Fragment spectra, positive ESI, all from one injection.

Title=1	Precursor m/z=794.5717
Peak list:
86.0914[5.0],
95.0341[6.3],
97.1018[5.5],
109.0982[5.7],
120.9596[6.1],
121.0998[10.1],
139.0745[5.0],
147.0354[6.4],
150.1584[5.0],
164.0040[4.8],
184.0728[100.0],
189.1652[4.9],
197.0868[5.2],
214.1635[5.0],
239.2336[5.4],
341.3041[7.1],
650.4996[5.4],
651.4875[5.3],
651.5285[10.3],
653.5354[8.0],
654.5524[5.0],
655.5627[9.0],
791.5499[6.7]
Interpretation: Best ion formula, uncertain: C45H81NO8P+. Estimated probability 0.52. Retention time: 9.8 min.
Peak formulas, by exact mass: 95.0341 = C2H7O4+; 97.1018 = C7H13+; 121.0998 = C9H13+; 139.0745 = C8H11O2+; 184.0728 = C5H15NO4P+; 341.3041 = C21H41O3+; 651.4875 = C42H68O3P+; 654.5524 = C39H77NO4P+; 655.5627 = C43H75O4+

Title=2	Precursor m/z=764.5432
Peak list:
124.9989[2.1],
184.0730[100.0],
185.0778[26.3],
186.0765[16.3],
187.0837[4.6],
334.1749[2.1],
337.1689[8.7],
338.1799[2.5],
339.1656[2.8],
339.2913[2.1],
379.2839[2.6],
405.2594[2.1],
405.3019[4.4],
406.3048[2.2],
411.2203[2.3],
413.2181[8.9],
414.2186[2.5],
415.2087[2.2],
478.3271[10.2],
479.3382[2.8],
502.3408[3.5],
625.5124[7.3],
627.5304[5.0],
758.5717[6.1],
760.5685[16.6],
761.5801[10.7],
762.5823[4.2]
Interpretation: Probably PC 32:1;O2, C40H78NO10P, as [M+H]+. Estimated probability 0.76. Retention time: 8.4 min.
Peak formulas, by exact mass: 184.0730 = C5H15NO4P+; 478.3271 = C24H49NO6P+; 625.5124 = C34H74O7P+

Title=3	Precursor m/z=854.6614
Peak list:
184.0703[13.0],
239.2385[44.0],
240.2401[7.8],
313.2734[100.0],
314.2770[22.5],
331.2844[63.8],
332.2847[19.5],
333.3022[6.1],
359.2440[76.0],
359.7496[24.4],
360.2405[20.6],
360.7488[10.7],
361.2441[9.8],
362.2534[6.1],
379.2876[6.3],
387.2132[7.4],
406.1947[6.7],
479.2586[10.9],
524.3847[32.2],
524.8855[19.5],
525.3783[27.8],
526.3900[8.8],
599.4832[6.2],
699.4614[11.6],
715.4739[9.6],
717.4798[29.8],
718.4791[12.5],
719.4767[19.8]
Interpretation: Best ion formula, uncertain: C49H93NO8P+. Class: Glycerophospholipids. Estimated probability 0.59. Retention time: 8.2 min.
Peak formulas, by exact mass: 313.2734 = C19H37O3+; 331.2844 = C19H39O4+; 359.2440 = C22H33NO3+•; 406.1947 = C18H33NO7P+; 524.3847 = C30H55NO4P+

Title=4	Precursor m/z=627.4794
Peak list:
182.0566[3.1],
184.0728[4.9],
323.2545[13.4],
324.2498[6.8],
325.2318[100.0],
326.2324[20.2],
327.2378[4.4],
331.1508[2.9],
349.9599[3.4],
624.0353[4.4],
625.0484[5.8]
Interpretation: Best ion formula, uncertain: C34H68NaO8+. Estimated probability 0.76. Retention time: 7.4 min.
Peak formulas, by exact mass: 325.2318 = C17H34NaO4+

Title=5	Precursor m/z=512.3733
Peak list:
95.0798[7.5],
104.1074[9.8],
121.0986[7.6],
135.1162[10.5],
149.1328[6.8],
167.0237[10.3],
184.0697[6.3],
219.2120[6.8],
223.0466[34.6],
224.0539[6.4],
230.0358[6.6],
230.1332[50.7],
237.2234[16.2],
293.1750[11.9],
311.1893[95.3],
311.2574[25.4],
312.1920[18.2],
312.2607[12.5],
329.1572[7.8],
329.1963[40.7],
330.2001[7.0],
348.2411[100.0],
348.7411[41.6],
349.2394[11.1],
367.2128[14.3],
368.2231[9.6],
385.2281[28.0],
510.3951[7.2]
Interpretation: Low-mass fragments fit 149.1328 C11H17+, 135.1162 C10H15+, 104.1074 C5H14NO+. Formula: undetermined. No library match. Retention time: 7.6 min.

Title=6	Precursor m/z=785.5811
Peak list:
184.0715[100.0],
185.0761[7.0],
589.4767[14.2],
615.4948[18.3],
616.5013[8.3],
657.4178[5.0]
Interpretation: Best ion formula, uncertain: C43H82N2O8P+. Estimated probability 0.66. Retention time: 12.3 min.
Peak formulas, by exact mass: 184.0715 = C5H15NO4P+; 616.5013 = C35H71NO5P+; 657.4178 = C34H62N2O8P+

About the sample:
Organism or sample type: Mus musculus
MS platform: maXis
Study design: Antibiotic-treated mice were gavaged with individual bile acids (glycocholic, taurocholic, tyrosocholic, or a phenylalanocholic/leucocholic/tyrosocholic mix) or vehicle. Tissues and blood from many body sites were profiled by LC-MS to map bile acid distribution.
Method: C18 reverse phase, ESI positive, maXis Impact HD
Extract: methanol-water (7:3)
Treatment: vehicle gavage
Health: healthy
Background: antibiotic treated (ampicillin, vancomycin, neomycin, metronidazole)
Material: gall bladder
Title: Antibiotic Mice All Tissue
Accession: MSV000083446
